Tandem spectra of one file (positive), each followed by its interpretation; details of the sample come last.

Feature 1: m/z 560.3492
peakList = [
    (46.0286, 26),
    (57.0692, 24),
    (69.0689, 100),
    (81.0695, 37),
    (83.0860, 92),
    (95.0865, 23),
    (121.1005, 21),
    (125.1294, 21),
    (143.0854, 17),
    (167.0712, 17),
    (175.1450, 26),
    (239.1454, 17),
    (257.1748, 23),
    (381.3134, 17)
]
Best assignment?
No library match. No formula scored well. Small ions: 143.0854 C11H11+, 121.1005 C9H13+, 83.0860 C6H11+, 81.0695 C6H9+, 69.0689 C5H9+, 57.0692 C4H9+. Retention time: 576 s.

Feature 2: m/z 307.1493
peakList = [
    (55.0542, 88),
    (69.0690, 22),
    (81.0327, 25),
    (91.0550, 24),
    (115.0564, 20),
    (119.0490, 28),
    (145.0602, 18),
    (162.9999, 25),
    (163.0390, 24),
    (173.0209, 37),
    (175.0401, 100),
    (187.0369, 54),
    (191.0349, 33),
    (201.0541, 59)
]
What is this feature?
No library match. No formula scored well. Small ions: 145.0602 C5H9N2O3+, 91.0550 C7H7+, 69.0690 C5H9+, 55.0542 C4H7+. Retention time: 588 s.

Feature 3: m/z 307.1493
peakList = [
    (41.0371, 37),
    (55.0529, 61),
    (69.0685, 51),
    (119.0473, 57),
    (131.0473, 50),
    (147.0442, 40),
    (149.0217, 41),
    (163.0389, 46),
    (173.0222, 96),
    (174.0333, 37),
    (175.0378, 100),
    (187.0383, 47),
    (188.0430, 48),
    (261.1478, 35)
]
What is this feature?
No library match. No formula scored well. Retention time: 579 s.

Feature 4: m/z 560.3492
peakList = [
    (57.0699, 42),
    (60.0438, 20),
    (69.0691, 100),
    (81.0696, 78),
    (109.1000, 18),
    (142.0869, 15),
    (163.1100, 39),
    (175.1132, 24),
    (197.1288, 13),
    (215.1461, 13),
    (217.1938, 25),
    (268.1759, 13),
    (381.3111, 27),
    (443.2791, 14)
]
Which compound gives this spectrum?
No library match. No formula scored well. Small ions: 142.0869 C7H12NO2+, 81.0696 C6H9+, 69.0691 C5H9+, 60.0438 C2H6NO+, 57.0699 C4H9+. Retention time: 580 s.

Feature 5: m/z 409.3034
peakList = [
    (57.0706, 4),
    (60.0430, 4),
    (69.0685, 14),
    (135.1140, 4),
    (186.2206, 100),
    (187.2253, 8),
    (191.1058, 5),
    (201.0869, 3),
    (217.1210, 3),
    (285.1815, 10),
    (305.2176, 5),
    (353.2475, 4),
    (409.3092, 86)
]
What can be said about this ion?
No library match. Tentative formulas, best first: C23H41N2O4+ 0.15. Retention time: 592 s.

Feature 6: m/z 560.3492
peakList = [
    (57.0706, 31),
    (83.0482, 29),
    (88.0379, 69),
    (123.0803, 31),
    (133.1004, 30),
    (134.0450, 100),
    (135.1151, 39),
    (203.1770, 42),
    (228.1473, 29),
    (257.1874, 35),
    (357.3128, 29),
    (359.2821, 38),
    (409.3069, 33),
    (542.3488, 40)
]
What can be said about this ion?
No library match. No formula scored well. Small ions: 133.1004 C10H13+, 57.0706 C4H9+. Retention time: 580 s.

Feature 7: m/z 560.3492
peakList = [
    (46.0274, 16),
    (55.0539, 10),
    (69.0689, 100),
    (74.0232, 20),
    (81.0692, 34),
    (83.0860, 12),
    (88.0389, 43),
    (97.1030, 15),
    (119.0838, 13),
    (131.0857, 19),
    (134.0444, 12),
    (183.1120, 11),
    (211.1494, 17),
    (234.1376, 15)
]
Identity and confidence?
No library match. No formula scored well. Small ions: 131.0857 C10H11+, 88.0389 C3H6NO2+, 83.0860 C6H11+, 81.0692 C6H9+, 74.0232 C2H4NO2+, 69.0689 C5H9+, 55.0539 C4H7+. Retention time: 577 s.

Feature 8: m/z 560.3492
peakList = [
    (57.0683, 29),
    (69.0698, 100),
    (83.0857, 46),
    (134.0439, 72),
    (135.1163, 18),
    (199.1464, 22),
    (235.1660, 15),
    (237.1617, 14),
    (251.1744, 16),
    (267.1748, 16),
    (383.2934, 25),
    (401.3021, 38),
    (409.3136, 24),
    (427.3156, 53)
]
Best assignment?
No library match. No formula scored well. Small ions: 135.1163 C10H15+, 83.0857 C6H11+, 69.0698 C5H9+. Retention time: 576 s.

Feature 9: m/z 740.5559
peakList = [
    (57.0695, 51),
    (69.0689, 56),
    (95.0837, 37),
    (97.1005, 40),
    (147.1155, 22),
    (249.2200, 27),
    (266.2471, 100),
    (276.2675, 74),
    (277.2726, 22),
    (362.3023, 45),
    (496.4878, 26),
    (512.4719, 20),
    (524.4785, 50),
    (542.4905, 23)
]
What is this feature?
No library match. Tentative formulas, best first: C40H80NNaO7P+ 0.18. Small ions: 97.1005 C7H13+, 69.0689 C5H9+, 57.0695 C4H9+. Retention time: 596 s.

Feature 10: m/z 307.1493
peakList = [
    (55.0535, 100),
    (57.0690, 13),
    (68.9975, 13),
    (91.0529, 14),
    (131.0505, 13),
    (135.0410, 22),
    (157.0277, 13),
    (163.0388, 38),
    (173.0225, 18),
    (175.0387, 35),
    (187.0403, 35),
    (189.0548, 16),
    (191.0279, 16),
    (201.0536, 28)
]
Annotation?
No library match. No formula scored well. Small ions: 57.0690 C4H9+, 55.0535 C4H7+. Retention time: 593 s.

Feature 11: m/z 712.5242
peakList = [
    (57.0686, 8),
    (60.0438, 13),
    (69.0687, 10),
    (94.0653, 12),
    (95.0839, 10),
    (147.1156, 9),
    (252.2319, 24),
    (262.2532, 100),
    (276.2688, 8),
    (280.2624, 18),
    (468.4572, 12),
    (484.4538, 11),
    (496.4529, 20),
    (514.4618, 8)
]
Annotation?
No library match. Tentative formulas, best first: C40H75NO7P+ 0.63; C42H70N3O6+ 0.10. The first would be C40H74NO7P as [M+H]+. Under C40H75NO7P+: fragments: 514.4618 C34H60NO2+, 496.4529 C34H58NO+, 484.4538 C33H58NO+, 468.4572 C33H58N+, 280.2624 C18H34NO+, 276.2688 C19H34N+, 262.2532 C18H32N+, 252.2319 C16H30NO+, 147.1156 C11H15+, 94.0653 C6H8N+, 69.0687 C5H9+, 60.0438 C2H6NO+. Retention time: 577 s.

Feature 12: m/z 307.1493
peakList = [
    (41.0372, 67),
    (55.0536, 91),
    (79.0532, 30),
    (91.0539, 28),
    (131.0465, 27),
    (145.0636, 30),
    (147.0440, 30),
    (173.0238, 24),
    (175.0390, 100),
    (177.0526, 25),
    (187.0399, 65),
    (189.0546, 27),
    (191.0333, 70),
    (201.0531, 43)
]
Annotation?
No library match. No formula scored well. Small ions: 91.0539 C7H7+, 55.0536 C4H7+. Retention time: 597 s.

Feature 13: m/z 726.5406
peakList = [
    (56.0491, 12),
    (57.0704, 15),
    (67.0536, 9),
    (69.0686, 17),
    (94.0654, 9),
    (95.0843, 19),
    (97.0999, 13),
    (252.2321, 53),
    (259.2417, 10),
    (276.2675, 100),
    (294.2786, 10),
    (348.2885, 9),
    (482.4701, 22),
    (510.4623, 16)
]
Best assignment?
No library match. Tentative formulas, best first: C41H77NO7P+ 0.58. The first would be C41H76NO7P as [M+H]+. Under C41H77NO7P+: assigned ions: 482.4701 C34H60N+, 348.2885 C22H38NO2+, 294.2786 C19H36NO+, 276.2675 C19H34N+, 259.2417 C19H31+, 252.2321 C16H30NO+, 95.0843 C7H11+, 94.0654 C6H8N+, 67.0536 C5H7+, 57.0704 C4H9+, 56.0491 C3H6N+. Retention time: 589 s.

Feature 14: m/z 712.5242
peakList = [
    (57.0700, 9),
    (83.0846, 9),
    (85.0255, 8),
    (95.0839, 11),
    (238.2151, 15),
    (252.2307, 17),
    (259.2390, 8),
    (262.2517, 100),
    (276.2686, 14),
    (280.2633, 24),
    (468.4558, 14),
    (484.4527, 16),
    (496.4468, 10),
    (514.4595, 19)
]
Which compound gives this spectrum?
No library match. No formula scored well. Small ions: 83.0846 C6H11+, 57.0700 C4H9+. Retention time: 575 s.

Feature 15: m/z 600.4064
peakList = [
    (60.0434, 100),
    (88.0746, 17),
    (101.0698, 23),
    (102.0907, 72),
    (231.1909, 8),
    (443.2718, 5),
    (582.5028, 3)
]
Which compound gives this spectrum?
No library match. No formula scored well. Small ions: 101.0698 C4H9N2O+, 88.0746 C4H10NO+, 60.0434 C2H6NO+. Retention time: 597 s.

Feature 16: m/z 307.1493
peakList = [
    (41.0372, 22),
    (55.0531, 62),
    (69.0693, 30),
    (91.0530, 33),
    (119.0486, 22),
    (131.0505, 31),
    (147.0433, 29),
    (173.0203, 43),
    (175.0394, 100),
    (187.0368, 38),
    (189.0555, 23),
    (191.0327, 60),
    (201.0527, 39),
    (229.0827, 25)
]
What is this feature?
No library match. No formula scored well. Small ions: 69.0693 C5H9+, 55.0531 C4H7+. Retention time: 589 s.

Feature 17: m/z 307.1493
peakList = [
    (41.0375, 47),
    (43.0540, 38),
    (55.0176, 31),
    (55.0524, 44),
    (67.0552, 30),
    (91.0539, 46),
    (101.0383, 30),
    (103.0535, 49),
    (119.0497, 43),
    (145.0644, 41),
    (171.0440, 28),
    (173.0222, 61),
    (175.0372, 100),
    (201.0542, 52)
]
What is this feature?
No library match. No formula scored well. Small ions: 103.0535 C8H7+, 101.0383 C8H5+, 91.0539 C7H7+, 67.0552 C5H7+, 55.0176 C3H3O+, 43.0540 C3H7+, 41.0375 C3H5+. Retention time: 584 s.

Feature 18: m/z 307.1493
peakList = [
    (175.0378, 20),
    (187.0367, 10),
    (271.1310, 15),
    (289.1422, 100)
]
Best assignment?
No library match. No formula scored well. Retention time: 586 s.

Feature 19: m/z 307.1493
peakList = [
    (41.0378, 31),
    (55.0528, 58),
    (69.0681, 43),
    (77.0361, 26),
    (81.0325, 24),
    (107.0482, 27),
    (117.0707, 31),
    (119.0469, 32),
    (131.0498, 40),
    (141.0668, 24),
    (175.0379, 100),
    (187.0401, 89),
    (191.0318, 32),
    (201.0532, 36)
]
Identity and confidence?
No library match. No formula scored well. Small ions: 117.0707 C9H9+, 41.0378 C3H5+. Retention time: 580 s.

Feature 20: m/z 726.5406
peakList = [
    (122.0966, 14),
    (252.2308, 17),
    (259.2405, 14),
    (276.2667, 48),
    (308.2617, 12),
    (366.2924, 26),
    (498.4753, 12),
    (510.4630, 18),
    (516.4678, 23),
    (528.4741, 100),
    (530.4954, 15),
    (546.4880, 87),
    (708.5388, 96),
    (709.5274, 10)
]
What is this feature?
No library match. No formula scored well. Small ions: 122.0966 C8H12N+. Retention time: 591 s.

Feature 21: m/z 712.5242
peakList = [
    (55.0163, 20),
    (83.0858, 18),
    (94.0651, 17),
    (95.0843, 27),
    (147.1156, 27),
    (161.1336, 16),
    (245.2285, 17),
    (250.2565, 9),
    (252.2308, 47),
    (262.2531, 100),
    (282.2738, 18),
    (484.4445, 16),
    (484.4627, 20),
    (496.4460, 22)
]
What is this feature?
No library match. No formula scored well. Small ions: 94.0651 C6H8N+, 83.0858 C6H11+. Retention time: 579 s.

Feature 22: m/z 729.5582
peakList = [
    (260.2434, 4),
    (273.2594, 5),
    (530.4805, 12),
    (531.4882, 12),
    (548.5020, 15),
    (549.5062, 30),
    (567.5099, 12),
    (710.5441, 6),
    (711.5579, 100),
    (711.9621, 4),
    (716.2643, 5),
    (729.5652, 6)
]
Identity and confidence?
Best ion formula, uncertain: C40H77N2O9+. A better scan would help confirm this. Retention time: 592 s.

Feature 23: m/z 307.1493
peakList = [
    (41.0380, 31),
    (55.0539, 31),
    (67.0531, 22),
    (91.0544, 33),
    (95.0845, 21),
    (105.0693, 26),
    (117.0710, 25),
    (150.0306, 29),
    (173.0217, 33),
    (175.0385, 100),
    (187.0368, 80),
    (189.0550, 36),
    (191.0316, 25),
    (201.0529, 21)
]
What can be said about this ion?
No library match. No formula scored well. Small ions: 105.0693 C8H9+, 91.0544 C7H7+, 55.0539 C4H7+, 41.0380 C3H5+. Retention time: 595 s.

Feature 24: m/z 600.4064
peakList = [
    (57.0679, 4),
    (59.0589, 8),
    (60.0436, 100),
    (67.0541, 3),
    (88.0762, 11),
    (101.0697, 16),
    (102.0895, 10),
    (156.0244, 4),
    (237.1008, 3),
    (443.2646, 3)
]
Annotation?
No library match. No formula scored well. Small ions: 101.0697 C4H9N2O+, 88.0762 C4H10NO+, 60.0436 C2H6NO+. Retention time: 597 s.

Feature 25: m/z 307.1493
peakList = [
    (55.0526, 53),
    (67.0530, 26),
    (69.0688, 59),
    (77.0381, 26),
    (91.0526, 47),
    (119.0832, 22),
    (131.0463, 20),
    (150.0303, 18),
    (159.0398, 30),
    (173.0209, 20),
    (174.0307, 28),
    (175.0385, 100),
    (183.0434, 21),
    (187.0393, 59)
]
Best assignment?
Best ion formula, uncertain: C15H24NaO5+. The call may need more than this one scan. Much of the strong signal is not assigned to this ion. Retention time: 587 s.

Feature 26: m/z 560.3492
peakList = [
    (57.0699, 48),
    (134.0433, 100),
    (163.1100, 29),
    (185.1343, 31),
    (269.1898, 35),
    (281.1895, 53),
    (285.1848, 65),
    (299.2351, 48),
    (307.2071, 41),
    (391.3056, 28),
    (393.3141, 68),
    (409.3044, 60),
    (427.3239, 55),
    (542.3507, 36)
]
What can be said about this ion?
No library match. No formula scored well. Small ions: 57.0699 C4H9+. Retention time: 577 s.

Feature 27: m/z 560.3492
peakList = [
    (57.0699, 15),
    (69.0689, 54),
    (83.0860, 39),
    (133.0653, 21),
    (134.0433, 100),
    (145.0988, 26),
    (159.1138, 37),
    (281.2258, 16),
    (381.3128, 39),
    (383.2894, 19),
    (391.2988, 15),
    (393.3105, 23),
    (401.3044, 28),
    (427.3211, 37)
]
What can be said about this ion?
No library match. No formula scored well. Small ions: 83.0860 C6H11+, 69.0689 C5H9+, 57.0699 C4H9+. Retention time: 577 s.

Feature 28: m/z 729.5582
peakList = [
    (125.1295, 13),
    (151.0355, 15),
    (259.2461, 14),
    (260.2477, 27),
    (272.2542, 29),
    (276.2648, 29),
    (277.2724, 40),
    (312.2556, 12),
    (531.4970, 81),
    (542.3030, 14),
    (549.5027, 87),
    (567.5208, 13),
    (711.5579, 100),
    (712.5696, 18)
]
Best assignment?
Best ion formula, uncertain: C40H77N2O9+. A better scan would help confirm this. Retention time: 592 s.

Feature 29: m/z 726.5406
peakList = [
    (57.0682, 13),
    (60.0430, 26),
    (70.0654, 14),
    (95.0851, 22, "C7H11+"),
    (151.1461, 15),
    (207.2057, 16),
    (252.2308, 41, "C16H30NO+"),
    (276.2680, 100, "C19H34N+"),
    (294.2792, 17, "C19H36NO+"),
    (330.2798, 12, "C22H36NO+"),
    (348.2881, 12, "C22H38NO2+"),
    (482.4743, 16, "C34H60N+"),
    (499.4715, 12, "C31H63O4+"),
    (510.4632, 29)
]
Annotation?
Best ion formula, uncertain: C41H77NO7P+. Likely class: Glycerophospholipids. Estimated probability 0.54. Retention time: 591 s.

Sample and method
Source: Penicillium atrosanguineum
Acquired on: 6545 Q-TOF LC/MS
Preparation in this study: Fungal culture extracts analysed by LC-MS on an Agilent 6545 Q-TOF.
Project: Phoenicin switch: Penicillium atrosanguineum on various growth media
Keywords: Penicillium, atrosanguineum, carbon-sources
Accession: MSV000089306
